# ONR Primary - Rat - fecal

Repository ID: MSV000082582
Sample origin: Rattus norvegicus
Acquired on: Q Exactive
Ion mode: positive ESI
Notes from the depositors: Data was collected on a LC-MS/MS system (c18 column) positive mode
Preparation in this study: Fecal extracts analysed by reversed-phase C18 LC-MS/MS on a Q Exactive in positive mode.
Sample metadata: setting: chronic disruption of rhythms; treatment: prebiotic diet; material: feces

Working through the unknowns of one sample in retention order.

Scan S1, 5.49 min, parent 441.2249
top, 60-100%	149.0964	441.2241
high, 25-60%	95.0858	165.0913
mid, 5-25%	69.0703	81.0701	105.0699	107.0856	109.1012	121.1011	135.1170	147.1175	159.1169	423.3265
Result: Likely formula C24H34O6 ([M+Na]+, ion C24H34NaO6+).
Peak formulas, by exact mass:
  m/z 69.0703 C5H9+
  m/z 81.0701 C6H9+
  m/z 95.0858 C7H11+
  m/z 105.0699 C8H9+
  m/z 107.0856 C8H11+
  m/z 109.1012 C8H13+
  m/z 121.1011 C9H13+
  m/z 135.1170 C10H15+
  m/z 147.1175 C11H15+
  m/z 149.0964 C10H13O+
  m/z 159.1169 C12H15+
  m/z 165.0913 C10H13O2+
  m/z 441.2241 precursor

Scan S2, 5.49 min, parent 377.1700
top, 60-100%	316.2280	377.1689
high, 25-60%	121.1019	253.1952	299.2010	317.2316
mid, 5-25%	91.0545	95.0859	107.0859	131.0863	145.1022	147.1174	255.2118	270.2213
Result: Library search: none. No confident formula. Low-mass fragments fit 147.1174 C11H15+, 131.0863 C10H11+, 121.1019 C9H13+, 107.0859 C8H11+, 95.0859 C7H11+, 91.0545 C7H7+.

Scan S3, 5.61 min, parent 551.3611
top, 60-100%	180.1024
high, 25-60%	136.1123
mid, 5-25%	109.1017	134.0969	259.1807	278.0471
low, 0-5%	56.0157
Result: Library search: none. No confident formula. Low-mass fragments fit 136.1123 C9H14N+, 134.0969 C9H12N+, 109.1017 C8H13+.
